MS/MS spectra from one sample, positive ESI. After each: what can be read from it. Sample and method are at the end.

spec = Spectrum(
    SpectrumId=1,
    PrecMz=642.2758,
    data=[(209.0827,100),(177.0567,20,"C10H9O3+"),(181.0885,19,"C10H13O3+"),(149.0619,14,"C9H9O2+"),(210.0861,12),(153.0927,9,"C9H13O2+"),(639.2244,6),(121.0664,5,"C8H9O+"),(178.0591,3),(640.2197,3),(151.0397,2),(211.0919,2),(106.0418,2),(150.0669,2)]
)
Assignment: Likely formula C30H40O14 ([M+NH4]+, ion C30H44NO14+). Estimated probability 0.88. RT = 201 s

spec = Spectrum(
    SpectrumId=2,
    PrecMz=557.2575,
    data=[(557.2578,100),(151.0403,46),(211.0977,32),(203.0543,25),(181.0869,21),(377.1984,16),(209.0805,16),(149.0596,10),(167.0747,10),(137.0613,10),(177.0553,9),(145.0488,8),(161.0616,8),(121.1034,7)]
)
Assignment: Precursor loses C6H12O6 to 377.1984. Fragments with one fitting formula: 121.1034 C9H13+. RT = 211 s

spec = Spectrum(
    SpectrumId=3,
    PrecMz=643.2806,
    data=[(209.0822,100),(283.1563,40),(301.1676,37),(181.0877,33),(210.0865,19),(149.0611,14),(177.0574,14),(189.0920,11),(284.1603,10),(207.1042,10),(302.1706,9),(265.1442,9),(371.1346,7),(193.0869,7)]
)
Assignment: Likely formula C30H40O14 ([M+NH4]+, ion C30H44NO14+). The selected precursor is its M+1 isotope peak. Estimated probability 0.89. RT = 212 s

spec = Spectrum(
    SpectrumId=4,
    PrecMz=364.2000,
    data=[(136.0631,100),(364.1986,23,"precursor"),(137.0636,11),(346.1911,6,"C17H24N5O3+ loss of H2O"),(193.1227,5),(320.1870,3),(211.1317,3),(95.0516,2),(163.0746,2),(167.0703,2),(107.0869,1),(278.1769,1),(149.0979,1),(175.1138,1)]
)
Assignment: Best ion formula, uncertain: C17H26N5O4+. Estimated probability 0.66. RT = 221 s

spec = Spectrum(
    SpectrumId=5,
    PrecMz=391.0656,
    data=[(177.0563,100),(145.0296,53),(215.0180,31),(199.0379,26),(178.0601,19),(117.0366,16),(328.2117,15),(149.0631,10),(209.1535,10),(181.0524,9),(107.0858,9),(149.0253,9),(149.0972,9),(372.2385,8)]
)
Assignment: Tentative formulas, best first: C12H16N4O9P+ (84% of fragment height). RT = 221 s

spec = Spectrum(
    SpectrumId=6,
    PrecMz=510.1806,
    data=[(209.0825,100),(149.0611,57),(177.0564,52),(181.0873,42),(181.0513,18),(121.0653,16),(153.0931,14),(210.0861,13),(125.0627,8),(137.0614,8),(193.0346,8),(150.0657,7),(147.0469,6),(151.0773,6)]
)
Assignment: Best ion formula, uncertain: C23H29N2O11+. The selected precursor is its M+1 isotope peak. Estimated probability 0.67. RT = 221 s

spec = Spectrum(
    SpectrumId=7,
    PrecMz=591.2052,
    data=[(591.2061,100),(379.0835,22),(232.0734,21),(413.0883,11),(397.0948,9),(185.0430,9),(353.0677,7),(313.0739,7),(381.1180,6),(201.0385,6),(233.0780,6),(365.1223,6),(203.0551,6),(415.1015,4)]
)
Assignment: Tentative formulas, best first: C24H35N2O15+ (100% of fragment height). RT = 227 s

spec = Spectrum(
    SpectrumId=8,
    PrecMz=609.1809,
    data=[(343.0827,100,"C18H15O7+"),(367.0833,58,"C20H15O7+"),(313.0732,57,"C17H13O6+"),(427.1038,39,"C22H19O9+ loss of C6H14O6"),(445.1143,38,"C22H21O10+ loss of C6H12O5"),(409.0931,37),(463.1234,27,"C22H23O11+ loss of C6H10O4"),(397.0941,26,"C21H17O8+"),(344.0856,21),(368.0867,13),(314.0764,11),(428.1082,9),(379.0824,9),(446.1182,8)]
)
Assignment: Tentatively Diosmetin 8-C-(2''-rhamnosylglucoside), COc1ccc(-c2cc(=O)c3c(O)cc(O)c(C4OC(CO)C(O)C(O)C4OC4OC(C)C(O)C(O)C4O)c3o2)cc1O or a related isomer (C28H32O15, [M+H]+). Likely class: Flavonoids. Estimated probability 0.52. RT = 230 s

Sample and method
Organism or sample type: Zea mays
Mass spectrometer: maXis
Preparation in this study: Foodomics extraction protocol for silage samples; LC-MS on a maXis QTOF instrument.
Treatment: before ensiling
Material: corn silage
Project: Corn silage samples 2017-2018
Repository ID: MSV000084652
